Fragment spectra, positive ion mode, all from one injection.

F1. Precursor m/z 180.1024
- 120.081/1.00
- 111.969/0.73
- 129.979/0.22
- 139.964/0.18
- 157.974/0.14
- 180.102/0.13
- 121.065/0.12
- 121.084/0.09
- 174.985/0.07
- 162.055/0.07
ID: [M+H]+ of C10H13NO2: Methyl l-phenylalaninate, COC(=O)C(N)Cc1ccccc1. Observed at 1.3 min.

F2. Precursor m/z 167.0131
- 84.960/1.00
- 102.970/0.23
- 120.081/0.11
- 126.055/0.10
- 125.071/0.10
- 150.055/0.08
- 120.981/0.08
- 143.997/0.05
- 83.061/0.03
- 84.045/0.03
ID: Likely calcium adduct ion: CaC5H7N2O2+. (p = 0.65). Observed at 1.4 min.

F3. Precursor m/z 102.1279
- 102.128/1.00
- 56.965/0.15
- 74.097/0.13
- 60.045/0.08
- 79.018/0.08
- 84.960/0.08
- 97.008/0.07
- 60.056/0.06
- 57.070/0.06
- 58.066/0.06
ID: Best ion formula, uncertain: C6H16N+. Observed at 1.3 min.

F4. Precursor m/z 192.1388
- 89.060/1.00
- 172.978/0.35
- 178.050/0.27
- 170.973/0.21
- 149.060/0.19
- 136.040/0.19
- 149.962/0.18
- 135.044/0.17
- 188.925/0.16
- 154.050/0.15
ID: Best ion formula, uncertain: C12H18NO+. A better scan would help confirm this. Some main peaks are unassigned, so the spectrum may be mixed. Observed at 1.3 min.

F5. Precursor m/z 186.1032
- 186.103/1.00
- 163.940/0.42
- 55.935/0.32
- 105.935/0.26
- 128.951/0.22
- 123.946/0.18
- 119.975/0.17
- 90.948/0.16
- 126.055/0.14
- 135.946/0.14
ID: Unknown. Observed at 1.4 min.

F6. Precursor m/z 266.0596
- 266.060/1.00 precursor
- 156.012/0.96 C6H6NO2S+
- 122.072/0.89 C6H8N3+
- 110.048/0.41 C5H6N2O+•
- 144.048/0.30
- 108.045/0.30 C6H6NO+
- 111.055/0.27 C5H7N2O+
- 250.071/0.21
- 200.082/0.20 C11H10N3O+ loss of H2O2S
- 92.050/0.18 C6H6N+
ID: [M+H]+ of C11H11N3O3S; a weak lead is 5-Hydroxysulfapyridine, Nc1ccc(S(=O)(=O)Nc2ccc(O)cn2)cc1 or something close to it. (p = 0.57). Observed at 1.4 min.
Possible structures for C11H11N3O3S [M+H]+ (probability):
5-Hydroxysulfapyridine, Nc1ccc(S(=O)(=O)Nc2ccc(O)cn2)cc1 (18%)
Nc1ccc(S(=O)(=O)Nc2ncccc2O)cc1 (in silico) (3%)
other (79%)

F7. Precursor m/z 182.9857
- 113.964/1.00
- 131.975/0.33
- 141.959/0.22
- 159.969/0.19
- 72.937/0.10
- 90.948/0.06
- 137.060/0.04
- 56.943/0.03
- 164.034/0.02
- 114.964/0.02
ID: Reads as inorganic or metal-containing ion. (p = 0.80). Observed at 1.4 min.

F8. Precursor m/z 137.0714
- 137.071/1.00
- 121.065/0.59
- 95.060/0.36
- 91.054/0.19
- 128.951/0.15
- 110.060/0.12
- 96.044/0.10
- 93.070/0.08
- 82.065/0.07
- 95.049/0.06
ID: The ion is C7H9N2O+. Observed at 1.3 min.

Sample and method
Sample origin: Homo sapiens
MS platform: Q Exactive
Study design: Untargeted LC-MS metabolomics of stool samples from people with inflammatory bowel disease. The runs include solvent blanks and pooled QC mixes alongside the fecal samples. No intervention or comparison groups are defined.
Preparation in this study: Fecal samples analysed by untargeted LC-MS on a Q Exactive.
Material: feces
Clinical group: inflammatory bowel disease
Data set: IBD Stool Samples Metabolomics
Accession: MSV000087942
